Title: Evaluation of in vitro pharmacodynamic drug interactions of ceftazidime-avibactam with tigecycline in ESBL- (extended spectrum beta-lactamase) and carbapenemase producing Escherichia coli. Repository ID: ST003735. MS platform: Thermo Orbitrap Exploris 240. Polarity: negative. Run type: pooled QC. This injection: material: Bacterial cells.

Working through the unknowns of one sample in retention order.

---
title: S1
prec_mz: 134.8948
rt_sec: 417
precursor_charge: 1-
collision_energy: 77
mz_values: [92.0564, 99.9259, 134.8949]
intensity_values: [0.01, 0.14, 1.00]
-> Likely inorganic or metal-containing ion. A better scan would help confirm this. Confidence 0.78.

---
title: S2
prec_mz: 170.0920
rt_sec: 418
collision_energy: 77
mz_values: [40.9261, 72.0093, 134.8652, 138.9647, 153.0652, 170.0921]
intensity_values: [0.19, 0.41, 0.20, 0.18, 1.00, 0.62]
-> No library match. No formula scored well. Precursor loses NH3 to 153.0652.

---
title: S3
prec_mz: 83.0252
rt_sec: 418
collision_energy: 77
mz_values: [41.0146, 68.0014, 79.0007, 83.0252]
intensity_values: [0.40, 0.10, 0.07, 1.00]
ann: [null, "C2N2O-•", null, "precursor"]
-> Ion C3H3N2O-, likely [M-H]- of C3H4N2O; structure open. Confidence 0.79.
Possible structures for C3H4N2O [M-H]- (probability): 1,3-Dihydroimidazol-2-one, O=c1[nH]cc[nH]1 28%; Cyanoacetamide, N#CCC(N)=O 5%; methyl cyanomethanimidate, COC(=N)C#N 3%; none of these 64%

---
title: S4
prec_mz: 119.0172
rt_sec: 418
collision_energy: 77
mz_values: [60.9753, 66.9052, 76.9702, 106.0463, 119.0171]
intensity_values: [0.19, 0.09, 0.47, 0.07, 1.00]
ann: ["CHOS- loss of C3H6O", null, "CHO2S- loss of C3H6", null, "precursor"]
-> Ion formula probably C4H7O2S-. Confidence 0.68. The spectrum may be mixed.

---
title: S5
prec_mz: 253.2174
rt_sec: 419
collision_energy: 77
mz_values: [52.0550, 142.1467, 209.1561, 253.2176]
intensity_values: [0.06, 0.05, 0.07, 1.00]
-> Ion C16H29O2-, likely [M-H]- of C16H30O2; structure open.

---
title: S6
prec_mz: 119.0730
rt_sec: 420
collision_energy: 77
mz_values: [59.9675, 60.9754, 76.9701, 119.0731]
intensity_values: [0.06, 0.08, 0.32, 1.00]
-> Likely inorganic or metal-containing ion. Confidence 0.80. The spectrum may be mixed.

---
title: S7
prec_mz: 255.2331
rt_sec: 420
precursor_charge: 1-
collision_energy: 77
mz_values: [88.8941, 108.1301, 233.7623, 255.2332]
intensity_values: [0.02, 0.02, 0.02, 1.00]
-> The ion is C16H31O2-.

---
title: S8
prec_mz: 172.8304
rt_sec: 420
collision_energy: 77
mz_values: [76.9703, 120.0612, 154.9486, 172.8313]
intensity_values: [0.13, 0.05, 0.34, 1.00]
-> Likely inorganic or metal-containing ion. A better scan would help confirm this. Confidence 0.78.

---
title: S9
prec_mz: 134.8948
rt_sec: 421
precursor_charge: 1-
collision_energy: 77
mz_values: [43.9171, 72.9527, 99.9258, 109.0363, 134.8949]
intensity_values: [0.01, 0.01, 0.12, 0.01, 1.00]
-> Likely inorganic or metal-containing ion. A better scan would help confirm this. Confidence 0.78.

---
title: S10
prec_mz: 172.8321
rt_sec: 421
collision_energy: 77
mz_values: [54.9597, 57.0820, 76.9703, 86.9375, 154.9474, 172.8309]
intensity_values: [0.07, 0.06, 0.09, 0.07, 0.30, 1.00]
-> Likely inorganic or metal-containing ion. Confidence 0.65.

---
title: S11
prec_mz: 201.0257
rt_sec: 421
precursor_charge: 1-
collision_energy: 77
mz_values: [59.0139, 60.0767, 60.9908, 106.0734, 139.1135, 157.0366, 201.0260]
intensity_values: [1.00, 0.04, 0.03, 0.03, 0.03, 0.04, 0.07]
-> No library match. Tentative formulas, best first: C5H13O4S2- 0.13.

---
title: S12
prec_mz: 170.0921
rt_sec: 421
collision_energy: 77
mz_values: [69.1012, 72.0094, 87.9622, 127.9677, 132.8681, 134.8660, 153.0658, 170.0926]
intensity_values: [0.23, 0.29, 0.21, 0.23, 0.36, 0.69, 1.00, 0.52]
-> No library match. No formula scored well. Precursor loses NH3 to 153.0658.

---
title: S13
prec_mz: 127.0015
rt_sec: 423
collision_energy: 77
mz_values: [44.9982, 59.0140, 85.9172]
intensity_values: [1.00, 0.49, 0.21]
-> Reads as salt cluster ion (C3H4O4Na-). A better scan would help confirm this. Confidence 0.95.

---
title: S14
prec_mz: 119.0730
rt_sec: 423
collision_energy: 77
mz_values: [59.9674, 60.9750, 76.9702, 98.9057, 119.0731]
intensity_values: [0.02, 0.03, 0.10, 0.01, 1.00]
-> Likely inorganic or metal-containing ion. Confidence 0.80.

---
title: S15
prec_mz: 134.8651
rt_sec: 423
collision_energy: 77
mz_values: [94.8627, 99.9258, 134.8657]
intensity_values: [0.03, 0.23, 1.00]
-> Likely inorganic or metal-containing ion. A better scan would help confirm this. Confidence 0.78. The spectrum may be mixed.

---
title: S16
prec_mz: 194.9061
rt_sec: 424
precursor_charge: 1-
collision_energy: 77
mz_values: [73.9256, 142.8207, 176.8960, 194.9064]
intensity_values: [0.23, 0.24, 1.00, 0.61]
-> Likely inorganic or metal-containing ion. A better scan would help confirm this. Confidence 0.78.

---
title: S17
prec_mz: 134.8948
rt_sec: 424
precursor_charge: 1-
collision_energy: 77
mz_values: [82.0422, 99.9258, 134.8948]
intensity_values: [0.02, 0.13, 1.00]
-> Likely inorganic or metal-containing ion. A better scan would help confirm this. Confidence 0.78.

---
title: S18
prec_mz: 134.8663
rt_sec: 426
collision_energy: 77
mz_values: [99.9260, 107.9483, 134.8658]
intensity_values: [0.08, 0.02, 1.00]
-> Likely inorganic or metal-containing ion. A better scan would help confirm this. Confidence 0.78. The spectrum may be mixed.

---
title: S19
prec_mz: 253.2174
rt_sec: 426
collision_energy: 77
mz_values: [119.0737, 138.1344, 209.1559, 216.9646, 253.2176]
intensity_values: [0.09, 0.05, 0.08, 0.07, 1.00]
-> Ion C16H29O2-, likely [M-H]- of C16H30O2; structure open.
